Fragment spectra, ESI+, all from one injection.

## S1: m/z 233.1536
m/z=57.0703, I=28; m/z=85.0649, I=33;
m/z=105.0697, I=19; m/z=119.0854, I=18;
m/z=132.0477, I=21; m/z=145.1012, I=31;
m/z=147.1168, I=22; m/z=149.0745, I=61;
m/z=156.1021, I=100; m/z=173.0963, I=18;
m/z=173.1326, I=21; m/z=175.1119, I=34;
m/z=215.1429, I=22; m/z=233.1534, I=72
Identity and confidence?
Mass differences fit H2O to 215.1429, C2H4O2 to 173.1326. Composition C15H21O2+; not identified further. This scan alone may not settle the call. Retention time: 3.8 min.

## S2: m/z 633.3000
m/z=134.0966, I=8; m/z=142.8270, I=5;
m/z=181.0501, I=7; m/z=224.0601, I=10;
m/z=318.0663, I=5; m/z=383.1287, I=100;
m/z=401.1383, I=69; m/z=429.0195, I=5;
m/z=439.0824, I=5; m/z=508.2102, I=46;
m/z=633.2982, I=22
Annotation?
Small ions: 134.0966 C9H12N+. No formula scored well. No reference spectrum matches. Retention time: 3.8 min.

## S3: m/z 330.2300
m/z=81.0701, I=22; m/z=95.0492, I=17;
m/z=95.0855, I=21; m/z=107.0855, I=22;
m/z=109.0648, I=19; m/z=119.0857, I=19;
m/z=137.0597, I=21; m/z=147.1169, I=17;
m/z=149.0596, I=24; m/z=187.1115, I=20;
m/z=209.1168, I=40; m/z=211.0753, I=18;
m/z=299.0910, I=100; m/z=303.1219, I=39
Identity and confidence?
Small ions: 107.0855 C8H11+, 95.0855 C7H11+, 81.0701 C6H9+. No formula scored well. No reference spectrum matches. Retention time: 4.0 min.

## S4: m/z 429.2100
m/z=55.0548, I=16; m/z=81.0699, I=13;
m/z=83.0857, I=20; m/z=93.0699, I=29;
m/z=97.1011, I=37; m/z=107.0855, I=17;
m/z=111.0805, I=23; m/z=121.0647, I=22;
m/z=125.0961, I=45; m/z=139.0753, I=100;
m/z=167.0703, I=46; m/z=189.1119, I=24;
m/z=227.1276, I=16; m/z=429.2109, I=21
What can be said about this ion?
Best ion formula, uncertain: C21H33O9+. Another ion of the same compound would help confirm this. Retention time: 4.0 min.

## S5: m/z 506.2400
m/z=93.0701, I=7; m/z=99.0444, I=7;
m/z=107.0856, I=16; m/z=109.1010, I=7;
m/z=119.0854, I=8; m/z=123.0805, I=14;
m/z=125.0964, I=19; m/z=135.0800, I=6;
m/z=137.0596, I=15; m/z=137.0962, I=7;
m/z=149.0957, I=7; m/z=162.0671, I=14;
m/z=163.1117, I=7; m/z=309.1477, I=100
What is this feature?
Likely formula C26H32O9 ([M+NH4]+, ion C26H36NO9+). This scan alone may not settle the call. Retention time: 4.2 min.

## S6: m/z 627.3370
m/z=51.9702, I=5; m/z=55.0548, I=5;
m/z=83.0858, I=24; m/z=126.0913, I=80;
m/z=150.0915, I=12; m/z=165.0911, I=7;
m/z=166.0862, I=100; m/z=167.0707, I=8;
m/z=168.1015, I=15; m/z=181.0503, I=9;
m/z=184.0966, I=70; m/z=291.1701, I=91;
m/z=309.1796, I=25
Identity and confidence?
Best ion formula, uncertain: C33H47N4O8+. Likely class: Tetrapyrroles and derivatives. Retention time: 4.2 min.

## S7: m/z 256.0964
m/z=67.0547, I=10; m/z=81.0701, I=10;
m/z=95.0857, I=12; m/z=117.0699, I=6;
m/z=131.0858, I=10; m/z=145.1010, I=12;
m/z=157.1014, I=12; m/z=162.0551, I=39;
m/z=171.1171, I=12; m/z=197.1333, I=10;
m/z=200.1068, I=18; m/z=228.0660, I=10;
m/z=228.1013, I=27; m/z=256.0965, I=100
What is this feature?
Mass differences fit CO to 228.1013, C2H4 to 228.0660. Best ion formula, uncertain: C15H14NO3+. This scan alone may not settle the call. Retention time: 4.3 min.

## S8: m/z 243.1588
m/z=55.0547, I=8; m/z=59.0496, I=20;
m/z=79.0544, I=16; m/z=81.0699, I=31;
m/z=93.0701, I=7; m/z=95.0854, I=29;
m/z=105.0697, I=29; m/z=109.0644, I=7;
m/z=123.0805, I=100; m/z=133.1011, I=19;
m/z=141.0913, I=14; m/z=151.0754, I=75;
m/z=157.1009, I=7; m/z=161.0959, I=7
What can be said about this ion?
Likely formula C13H22O4 ([M+H]+, ion C13H23O4+). Retention time: 4.3 min.

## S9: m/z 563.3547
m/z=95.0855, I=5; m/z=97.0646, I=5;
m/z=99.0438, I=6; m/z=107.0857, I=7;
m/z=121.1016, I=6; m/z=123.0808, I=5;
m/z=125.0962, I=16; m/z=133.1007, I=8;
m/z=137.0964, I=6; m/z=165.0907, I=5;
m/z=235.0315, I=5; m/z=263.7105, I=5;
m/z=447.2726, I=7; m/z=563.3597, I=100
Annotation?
Small ions: 133.1007 C10H13+, 125.0962 C8H13O+, 107.0857 C8H11+. No formula scored well. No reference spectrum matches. Retention time: 4.5 min.

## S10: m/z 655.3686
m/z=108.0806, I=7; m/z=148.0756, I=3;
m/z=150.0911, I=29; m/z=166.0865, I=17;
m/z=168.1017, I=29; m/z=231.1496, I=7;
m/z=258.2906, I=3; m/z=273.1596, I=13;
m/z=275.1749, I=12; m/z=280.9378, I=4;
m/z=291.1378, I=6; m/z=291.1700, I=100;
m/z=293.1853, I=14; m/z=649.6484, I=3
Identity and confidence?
Likely formula C35H50N4O8 ([M+H]+, ion C35H51N4O8+). Likely class: Tetrapyrroles and derivatives. Retention time: 4.5 min.

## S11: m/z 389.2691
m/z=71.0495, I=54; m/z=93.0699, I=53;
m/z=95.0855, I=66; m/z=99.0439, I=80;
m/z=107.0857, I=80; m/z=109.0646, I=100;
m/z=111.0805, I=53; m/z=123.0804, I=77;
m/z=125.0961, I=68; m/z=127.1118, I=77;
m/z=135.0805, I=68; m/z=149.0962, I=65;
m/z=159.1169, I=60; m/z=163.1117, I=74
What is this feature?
Composition C24H37O4+; not identified further. Likely class: Steroids and steroid derivatives. This scan alone may not settle the call. Retention time: 4.5 min.

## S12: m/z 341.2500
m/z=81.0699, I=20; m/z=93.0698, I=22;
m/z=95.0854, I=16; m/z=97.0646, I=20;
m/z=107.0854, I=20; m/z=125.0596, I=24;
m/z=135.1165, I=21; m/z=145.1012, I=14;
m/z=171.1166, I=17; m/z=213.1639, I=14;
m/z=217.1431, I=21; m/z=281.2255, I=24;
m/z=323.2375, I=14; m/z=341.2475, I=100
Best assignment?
Small ions: 135.1165 C10H15+, 125.0596 C7H9O2+, 93.0698 C7H9+. No formula scored well. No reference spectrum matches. Retention time: 4.6 min.

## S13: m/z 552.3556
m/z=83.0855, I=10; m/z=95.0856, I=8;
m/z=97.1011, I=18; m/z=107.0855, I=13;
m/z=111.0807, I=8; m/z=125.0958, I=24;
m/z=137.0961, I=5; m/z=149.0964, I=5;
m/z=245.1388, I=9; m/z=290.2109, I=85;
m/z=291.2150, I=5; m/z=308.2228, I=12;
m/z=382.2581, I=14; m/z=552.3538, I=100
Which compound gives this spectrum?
Small ions: 125.0958 C8H13O+, 107.0855 C8H11+, 97.1011 C7H13+. No formula scored well. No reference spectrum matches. Retention time: 4.8 min.

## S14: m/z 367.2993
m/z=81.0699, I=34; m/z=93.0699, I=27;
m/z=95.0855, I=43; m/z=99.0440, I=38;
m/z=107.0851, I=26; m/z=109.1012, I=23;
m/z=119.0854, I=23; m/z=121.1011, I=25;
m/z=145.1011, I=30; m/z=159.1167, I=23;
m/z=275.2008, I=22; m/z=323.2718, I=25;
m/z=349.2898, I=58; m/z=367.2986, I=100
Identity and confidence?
Mass differences fit H2O to 349.2898. Best ion formula, uncertain: C26H39O+. Retention time: 4.8 min.

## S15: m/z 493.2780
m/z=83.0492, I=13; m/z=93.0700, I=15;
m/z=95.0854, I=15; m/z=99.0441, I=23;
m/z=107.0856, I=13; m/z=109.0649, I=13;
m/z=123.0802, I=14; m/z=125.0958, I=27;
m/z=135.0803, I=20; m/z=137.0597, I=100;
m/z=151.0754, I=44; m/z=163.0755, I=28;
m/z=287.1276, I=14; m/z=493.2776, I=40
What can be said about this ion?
Small ions: 135.0803 C9H11O+, 125.0958 C8H13O+, 99.0441 C5H7O2+. Tentative formulas, best first: C27H41O8+, score 0.45. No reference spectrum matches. Retention time: 4.8 min.

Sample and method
Sample origin: Homo sapiens
Acquired on: Q Exactive
Sample: material: stool; treatment: sleep restriction/sleep loss; extract: ethanol-water (9:1); method: C18 reverse phase, positive mode, Q Exactive; time: visit 1
Dataset: ONR Primary - Stool
Repository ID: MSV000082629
